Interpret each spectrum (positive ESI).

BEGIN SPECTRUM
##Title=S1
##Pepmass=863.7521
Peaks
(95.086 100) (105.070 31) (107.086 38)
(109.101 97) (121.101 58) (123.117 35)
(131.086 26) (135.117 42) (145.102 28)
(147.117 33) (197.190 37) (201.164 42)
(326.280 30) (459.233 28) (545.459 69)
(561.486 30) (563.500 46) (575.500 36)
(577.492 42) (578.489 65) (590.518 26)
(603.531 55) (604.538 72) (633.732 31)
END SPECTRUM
Best ion formula, uncertain: C53H100NO7+. RT 1191 s. CE 30.

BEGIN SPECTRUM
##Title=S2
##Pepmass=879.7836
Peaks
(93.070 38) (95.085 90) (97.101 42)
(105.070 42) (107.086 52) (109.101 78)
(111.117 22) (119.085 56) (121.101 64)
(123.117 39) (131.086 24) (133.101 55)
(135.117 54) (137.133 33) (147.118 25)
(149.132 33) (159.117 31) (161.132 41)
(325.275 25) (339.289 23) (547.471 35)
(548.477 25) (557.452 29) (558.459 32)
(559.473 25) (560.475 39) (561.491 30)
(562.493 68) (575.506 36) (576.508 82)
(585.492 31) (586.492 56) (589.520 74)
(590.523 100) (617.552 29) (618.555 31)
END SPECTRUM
Best ion formula, uncertain: C54H104NO7+. What was isolated is the M+1 isotope of that ion. Confidence 0.73. The spectrum may be mixed. RT 1190 s. CE 30.

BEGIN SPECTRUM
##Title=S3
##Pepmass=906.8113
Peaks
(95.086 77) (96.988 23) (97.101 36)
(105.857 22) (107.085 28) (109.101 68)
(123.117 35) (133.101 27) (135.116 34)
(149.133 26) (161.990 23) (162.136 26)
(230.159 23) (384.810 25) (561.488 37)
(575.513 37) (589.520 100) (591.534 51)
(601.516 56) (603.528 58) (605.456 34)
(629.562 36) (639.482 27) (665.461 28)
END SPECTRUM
Best ion formula, uncertain: C56H108NO7+. RT 1190 s. CE 30.

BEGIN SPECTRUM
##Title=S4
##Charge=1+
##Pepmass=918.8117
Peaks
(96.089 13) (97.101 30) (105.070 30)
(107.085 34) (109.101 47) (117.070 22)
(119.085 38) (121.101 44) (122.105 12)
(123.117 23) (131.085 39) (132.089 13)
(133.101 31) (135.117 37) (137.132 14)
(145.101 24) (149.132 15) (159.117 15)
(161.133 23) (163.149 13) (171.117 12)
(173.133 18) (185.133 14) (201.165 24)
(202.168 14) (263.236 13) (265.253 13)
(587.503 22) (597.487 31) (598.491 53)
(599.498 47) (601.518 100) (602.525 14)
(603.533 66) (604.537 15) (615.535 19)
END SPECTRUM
Best ion formula, uncertain: C57H108NO7+. The spectrum may be mixed. RT 1191 s. CE 30.
Peaks:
97.101 = C7H13+
105.070 = C8H9+
107.085 = C8H11+
109.101 = C8H13+
117.070 = C9H9+
119.085 = C9H11+
121.101 = C9H13+
123.117 = C9H15+
131.085 = C10H11+
133.101 = C10H13+
135.117 = C10H15+
137.132 = C10H17+
145.101 = C11H13+
149.132 = C11H17+
159.117 = C12H15+
161.133 = C12H17+
163.149 = C12H19+
171.117 = C13H15+
185.133 = C14H17+
263.236 = C18H31O+
265.253 = C18H33O+
587.503 = C38H67O4+
601.518 = C39H69O4+
602.525 = C39H70O4+•
603.533 = C39H71O4+
615.535 = C40H71O4+

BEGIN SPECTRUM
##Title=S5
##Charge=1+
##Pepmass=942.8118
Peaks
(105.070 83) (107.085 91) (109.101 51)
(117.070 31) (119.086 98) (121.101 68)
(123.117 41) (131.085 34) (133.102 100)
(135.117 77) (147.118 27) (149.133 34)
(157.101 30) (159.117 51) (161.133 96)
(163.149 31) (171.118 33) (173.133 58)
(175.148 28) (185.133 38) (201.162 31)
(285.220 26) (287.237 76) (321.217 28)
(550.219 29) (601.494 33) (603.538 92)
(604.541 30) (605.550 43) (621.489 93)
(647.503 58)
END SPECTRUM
Best ion formula, uncertain: C59H108NO7+. RT 1191 s. CE 30.
Peaks:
105.070 = C8H9+
107.085 = C8H11+
109.101 = C8H13+
117.070 = C9H9+
119.086 = C9H11+
121.101 = C9H13+
123.117 = C9H15+
131.085 = C10H11+
133.102 = C10H13+
135.117 = C10H15+
149.133 = C11H17+
157.101 = C12H13+
159.117 = C12H15+
161.133 = C12H17+
163.149 = C12H19+
173.133 = C13H17+
175.148 = C13H19+
285.220 = C20H29O+
605.550 = C39H73O4+

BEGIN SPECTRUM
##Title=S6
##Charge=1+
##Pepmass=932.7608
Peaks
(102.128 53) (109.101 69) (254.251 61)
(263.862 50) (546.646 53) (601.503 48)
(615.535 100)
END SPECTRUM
Best ion formula, uncertain: C60H100NO6+. What was isolated is the M+2 isotope of that ion. Confidence 0.72. The spectrum may be mixed. RT 1190 s. CE 30.

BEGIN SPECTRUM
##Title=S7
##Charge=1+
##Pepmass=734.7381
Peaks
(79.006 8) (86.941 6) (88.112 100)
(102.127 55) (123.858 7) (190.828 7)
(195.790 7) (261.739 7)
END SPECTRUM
Formula candidates: C48H96NO3+ (52% of fragment height). By mass alone: 102.127 C6H16N+, 88.112 C5H14N+. RT 1189 s. CE 30.

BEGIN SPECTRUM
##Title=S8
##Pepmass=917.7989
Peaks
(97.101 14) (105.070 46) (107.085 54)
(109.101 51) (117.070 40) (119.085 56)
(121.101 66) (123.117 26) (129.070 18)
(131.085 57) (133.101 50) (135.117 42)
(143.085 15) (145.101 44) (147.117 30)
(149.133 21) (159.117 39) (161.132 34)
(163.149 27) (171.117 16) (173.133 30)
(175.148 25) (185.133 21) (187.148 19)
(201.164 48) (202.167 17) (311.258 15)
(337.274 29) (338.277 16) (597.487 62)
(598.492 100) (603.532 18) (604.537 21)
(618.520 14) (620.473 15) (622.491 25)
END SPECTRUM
Best ion formula, uncertain: C57H106NO7+. What was isolated is the M+1 isotope of that ion. Confidence 0.69. The spectrum may be mixed. RT 1191 s. CE 30.

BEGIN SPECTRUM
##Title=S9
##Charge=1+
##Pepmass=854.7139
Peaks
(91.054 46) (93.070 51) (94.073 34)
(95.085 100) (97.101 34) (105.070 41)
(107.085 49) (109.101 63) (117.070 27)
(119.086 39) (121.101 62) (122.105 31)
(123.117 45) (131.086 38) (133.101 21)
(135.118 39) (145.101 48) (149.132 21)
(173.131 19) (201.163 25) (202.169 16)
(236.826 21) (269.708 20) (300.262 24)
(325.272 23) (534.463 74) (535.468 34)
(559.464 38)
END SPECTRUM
By mass alone: 149.132 C11H17+, 133.101 C10H13+, 123.117 C9H15+, 121.101 C9H13+, 119.086 C9H11+, 109.101 C8H13+, 107.085 C8H11+, 105.070 C8H9+, 97.101 C7H13+, 95.085 C7H11+, 93.070 C7H9+, 91.054 C7H7+. RT 1191 s. CE 30.

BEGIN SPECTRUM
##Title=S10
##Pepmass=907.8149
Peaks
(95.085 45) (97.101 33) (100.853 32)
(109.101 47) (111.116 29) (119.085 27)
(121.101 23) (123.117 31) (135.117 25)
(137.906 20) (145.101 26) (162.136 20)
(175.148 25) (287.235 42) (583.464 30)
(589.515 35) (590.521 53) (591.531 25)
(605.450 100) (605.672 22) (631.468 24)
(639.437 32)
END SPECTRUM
The ion is C56H108NO7+. What was isolated is the M+1 isotope of that ion. The spectrum may be mixed. RT 1190 s. CE 30.

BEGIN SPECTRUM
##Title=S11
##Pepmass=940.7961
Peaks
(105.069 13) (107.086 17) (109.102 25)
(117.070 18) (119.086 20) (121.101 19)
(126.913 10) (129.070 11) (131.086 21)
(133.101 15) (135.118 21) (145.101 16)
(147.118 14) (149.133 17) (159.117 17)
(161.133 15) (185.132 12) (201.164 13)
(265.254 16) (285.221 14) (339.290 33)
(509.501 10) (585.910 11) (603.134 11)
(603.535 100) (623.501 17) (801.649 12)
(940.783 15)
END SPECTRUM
Best ion formula, uncertain: C57H107NNaO7+. This ion alone may not settle the call. Confidence 0.80. RT 1191 s. CE 30.
Peaks:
105.069 = C8H9+
107.086 = C8H11+
109.102 = C8H13+
117.070 = C9H9+
119.086 = C9H11+
121.101 = C9H13+
129.070 = C10H9+
131.086 = C10H11+
133.101 = C10H13+
135.118 = C10H15+
145.101 = C11H13+
149.133 = C11H17+
159.117 = C12H15+
161.133 = C12H17+
185.132 = C14H17+
201.164 = C15H21+
285.221 = C20H29O+
339.290 = C21H39O3+
603.535 = C39H71O4+
623.501 = C39H68NaO4+
940.783 = precursor

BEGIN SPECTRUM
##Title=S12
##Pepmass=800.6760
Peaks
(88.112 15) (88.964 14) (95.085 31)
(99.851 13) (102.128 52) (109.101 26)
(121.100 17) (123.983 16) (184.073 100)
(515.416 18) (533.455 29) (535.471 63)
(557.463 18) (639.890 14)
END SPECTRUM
By mass alone: 109.101 C8H13+, 102.128 C6H16N+, 95.085 C7H11+, 88.112 C5H14N+. RT 1191 s. CE 30.

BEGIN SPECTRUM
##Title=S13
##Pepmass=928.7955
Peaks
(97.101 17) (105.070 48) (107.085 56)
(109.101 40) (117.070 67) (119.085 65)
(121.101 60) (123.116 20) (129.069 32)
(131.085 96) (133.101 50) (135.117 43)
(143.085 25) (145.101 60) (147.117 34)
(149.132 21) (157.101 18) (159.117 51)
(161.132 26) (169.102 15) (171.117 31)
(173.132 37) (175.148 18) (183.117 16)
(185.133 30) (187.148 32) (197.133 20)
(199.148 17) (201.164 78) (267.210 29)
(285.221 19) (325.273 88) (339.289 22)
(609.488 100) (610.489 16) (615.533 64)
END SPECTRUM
By mass alone: 173.132 C13H17+, 171.117 C13H15+, 161.132 C12H17+, 159.117 C12H15+, 157.101 C12H13+, 149.132 C11H17+, 147.117 C11H15+, 145.101 C11H13+, 143.085 C11H11+, 135.117 C10H15+, 133.101 C10H13+, 131.085 C10H11+, 129.069 C10H9+, 123.116 C9H15+, 121.101 C9H13+, 119.085 C9H11+, 117.070 C9H9+, 109.101 C8H13+, 107.085 C8H11+, 105.070 C8H9+, 97.101 C7H13+. The spectrum may be mixed. RT 1191 s. CE 30.

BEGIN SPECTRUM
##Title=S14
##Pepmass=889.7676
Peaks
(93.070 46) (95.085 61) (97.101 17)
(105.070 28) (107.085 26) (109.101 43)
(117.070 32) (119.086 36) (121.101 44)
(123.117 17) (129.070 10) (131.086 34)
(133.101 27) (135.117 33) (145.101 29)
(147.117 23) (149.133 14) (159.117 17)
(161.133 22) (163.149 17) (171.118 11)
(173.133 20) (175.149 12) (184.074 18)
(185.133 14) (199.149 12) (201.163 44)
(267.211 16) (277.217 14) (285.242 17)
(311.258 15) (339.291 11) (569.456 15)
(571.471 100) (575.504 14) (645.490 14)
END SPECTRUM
By mass alone: 149.133 C11H17+, 145.101 C11H13+, 135.117 C10H15+, 133.101 C10H13+, 131.086 C10H11+, 123.117 C9H15+, 121.101 C9H13+, 119.086 C9H11+, 117.070 C9H9+, 109.101 C8H13+, 107.085 C8H11+, 105.070 C8H9+, 97.101 C7H13+, 95.085 C7H11+, 93.070 C7H9+. RT 1190 s. CE 30.

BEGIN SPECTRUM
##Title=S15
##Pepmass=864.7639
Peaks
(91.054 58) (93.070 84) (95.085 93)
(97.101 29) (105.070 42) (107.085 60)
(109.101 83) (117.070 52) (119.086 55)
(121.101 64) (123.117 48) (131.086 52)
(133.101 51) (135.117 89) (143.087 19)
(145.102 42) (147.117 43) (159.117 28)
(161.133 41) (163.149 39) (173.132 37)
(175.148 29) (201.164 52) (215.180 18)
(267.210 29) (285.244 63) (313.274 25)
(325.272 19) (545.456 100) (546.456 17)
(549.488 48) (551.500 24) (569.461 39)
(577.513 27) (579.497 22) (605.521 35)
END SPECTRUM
The ion is C53H102NO7+. A better scan would help confirm this. Confidence 0.92. The spectrum may be mixed. RT 1191 s. CE 30.
Peaks:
91.054 = C7H7+
93.070 = C7H9+
95.085 = C7H11+
97.101 = C7H13+
105.070 = C8H9+
107.085 = C8H11+
109.101 = C8H13+
117.070 = C9H9+
119.086 = C9H11+
121.101 = C9H13+
123.117 = C9H15+
131.086 = C10H11+
133.101 = C10H13+
135.117 = C10H15+
145.102 = C11H13+
147.117 = C11H15+
159.117 = C12H15+
161.133 = C12H17+
173.132 = C13H17+
175.148 = C13H19+
201.164 = C15H21+
215.180 = C16H23+
267.210 = C20H27+
285.244 = C20H31N+•
549.488 = C35H65O4+
579.497 = C36H67O5+

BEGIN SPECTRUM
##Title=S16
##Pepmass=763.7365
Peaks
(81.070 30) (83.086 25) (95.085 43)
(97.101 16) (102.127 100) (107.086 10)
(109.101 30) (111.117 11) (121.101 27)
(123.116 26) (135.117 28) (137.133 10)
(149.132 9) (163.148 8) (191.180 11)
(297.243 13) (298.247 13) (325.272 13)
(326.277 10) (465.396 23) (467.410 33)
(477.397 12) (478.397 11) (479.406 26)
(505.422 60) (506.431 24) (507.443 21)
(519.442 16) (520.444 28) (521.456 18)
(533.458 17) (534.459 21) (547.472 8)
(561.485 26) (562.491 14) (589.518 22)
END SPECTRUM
By mass alone: 163.148 C12H19+, 149.132 C11H17+, 137.133 C10H17+, 135.117 C10H15+, 123.116 C9H15+, 121.101 C9H13+, 111.117 C8H15+, 109.101 C8H13+, 107.086 C8H11+, 102.127 C6H16N+, 97.101 C7H13+, 95.085 C7H11+, 83.086 C6H11+, 81.070 C6H9+. The spectrum may be mixed. RT 1191 s. CE 30.

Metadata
Organism or sample type: Caenorhabditis elegans
Acquired on: Thermo Orbitrap ID-X Tribrid
Time: day 1 adult
Material: whole worms (day 1 adults)
Medium: NGM plates with OP50, 51 mM NaCl
Method: positive mode lipidomics, C18
Genotype: wild type
Sample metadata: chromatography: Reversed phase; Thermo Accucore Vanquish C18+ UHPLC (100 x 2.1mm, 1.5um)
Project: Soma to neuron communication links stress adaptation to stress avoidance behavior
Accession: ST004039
